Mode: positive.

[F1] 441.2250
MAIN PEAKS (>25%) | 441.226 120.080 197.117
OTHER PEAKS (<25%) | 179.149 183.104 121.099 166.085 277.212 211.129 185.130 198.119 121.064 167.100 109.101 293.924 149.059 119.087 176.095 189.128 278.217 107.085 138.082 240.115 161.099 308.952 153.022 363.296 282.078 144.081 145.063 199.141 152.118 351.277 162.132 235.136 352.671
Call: Low-mass fragments fit 152.118 C8H14N3+, 121.064 C8H9O+, 109.101 C8H13+, 107.085 C8H11+. No confident formula. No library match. Eluted at 6.8 min.

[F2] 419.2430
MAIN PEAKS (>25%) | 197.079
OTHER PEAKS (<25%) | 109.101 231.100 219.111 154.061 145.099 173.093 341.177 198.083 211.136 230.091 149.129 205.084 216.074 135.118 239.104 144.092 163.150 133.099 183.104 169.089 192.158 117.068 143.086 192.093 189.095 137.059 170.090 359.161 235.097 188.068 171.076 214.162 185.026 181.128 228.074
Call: Composition C24H35O6+; not identified further. This scan alone may not settle the call. Eluted at 6.8 min.

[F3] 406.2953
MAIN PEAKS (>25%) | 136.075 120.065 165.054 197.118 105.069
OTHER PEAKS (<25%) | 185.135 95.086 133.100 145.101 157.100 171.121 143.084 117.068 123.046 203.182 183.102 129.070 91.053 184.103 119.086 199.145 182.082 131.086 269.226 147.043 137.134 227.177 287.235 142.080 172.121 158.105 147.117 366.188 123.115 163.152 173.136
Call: Likely formula C24H39NO4 ([M+H]+, ion C24H40NO4+). Eluted at 7.0 min.
Peak assignments: 269.226 C20H29+ | 183.102 C10H15O3+ | 182.082 C9H12NO3+ | 165.054 C9H9O3+ | 157.100 C12H13+ | 147.117 C11H15+ | 145.101 C11H13+ | 136.075 C8H10NO+ | 133.100 C10H13+ | 131.086 C10H11+ | 129.070 C10H9+ | 120.065 C4H10NO3+ | 119.086 C9H11+ | 105.069 C8H9+ | 95.086 C7H11+ | 91.053 C7H7+

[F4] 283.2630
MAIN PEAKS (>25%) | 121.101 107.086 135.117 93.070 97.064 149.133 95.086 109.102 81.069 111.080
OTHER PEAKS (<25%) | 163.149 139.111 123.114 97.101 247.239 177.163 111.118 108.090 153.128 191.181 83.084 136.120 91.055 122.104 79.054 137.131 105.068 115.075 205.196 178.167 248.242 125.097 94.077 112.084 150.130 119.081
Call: Likely formula C18H34O2 ([M+H]+, ion C18H35O2+). Class: Fatty Acyls. Eluted at 7.1 min.
Peak assignments: 153.128 C10H17O+ | 139.111 C9H15O+ | 137.131 C10H17+ | 135.117 C10H15+ | 121.101 C9H13+ | 115.075 C6H11O2+ | 111.080 C7H11O+ | 107.086 C8H11+ | 97.101 C7H13+ | 97.064 C6H9O+ | 95.086 C7H11+ | 93.070 C7H9+ | 91.055 C7H7+ | 81.069 C6H9+ | 79.054 C6H7+

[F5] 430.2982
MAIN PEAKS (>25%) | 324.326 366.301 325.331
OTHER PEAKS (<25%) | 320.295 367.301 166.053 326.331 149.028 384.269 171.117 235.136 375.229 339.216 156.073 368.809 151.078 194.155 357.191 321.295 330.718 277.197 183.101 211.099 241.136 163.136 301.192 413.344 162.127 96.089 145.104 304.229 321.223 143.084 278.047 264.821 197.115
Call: Likely formula C23H43NO4S ([M+H]+, ion C23H44NO4S+). Class: Carboxylic acids and derivatives. This scan alone may not settle the call. Eluted at 7.1 min.
Peak assignments: 366.301 C22H40NO3+ | 324.326 C21H42NO+ | 320.295 C21H38NO+ | 235.136 C11H23O3S+ | 171.117 C13H15+ | 166.053 C5H12NO3S+

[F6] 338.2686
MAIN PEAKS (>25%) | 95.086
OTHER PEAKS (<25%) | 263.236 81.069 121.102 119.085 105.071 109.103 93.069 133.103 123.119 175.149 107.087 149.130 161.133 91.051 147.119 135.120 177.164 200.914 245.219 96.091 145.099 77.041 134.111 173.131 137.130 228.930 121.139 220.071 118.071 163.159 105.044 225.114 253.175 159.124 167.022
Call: Composition C20H36NO3+; not identified further. This scan alone may not settle the call. Eluted at 7.1 min.
Peak assignments: 263.236 C18H31O+ | 177.164 C13H21+ | 175.149 C13H19+ | 121.102 C9H13+ | 119.085 C9H11+ | 95.086 C7H11+ | 93.069 C7H9+ | 81.069 C6H9+

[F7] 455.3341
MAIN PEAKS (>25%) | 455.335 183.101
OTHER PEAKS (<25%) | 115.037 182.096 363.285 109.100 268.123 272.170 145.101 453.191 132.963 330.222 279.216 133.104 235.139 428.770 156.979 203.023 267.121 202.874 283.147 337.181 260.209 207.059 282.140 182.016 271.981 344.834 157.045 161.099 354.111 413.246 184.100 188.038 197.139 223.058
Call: Best ion formula, uncertain: C24H48NaO6+. This scan alone may not settle the call. Eluted at 7.2 min.
Peak assignments: 455.335 C24H48NaO6+ precursor | 363.285 C21H40NaO3+ | 183.101 C10H15O3+ | 145.101 C11H13+ | 115.037 C3H8NaO3+

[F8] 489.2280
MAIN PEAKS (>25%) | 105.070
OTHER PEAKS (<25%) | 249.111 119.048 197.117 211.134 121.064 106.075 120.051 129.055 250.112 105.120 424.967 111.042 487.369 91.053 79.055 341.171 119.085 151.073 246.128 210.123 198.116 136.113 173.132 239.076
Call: Best ion formula, uncertain: C30H33O6+. This ion alone may not settle the call. Eluted at 7.5 min.
Peak assignments: 249.111 C14H17O4+ | 197.117 C11H17O3+ | 121.064 C8H9O+ | 119.048 C8H7O+ | 105.070 C8H9+

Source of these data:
Organism: Mus musculus
Acquired on: impact
Health: healthy
Extract: methanol-water (1:1)
Material: caecum tissue
Method: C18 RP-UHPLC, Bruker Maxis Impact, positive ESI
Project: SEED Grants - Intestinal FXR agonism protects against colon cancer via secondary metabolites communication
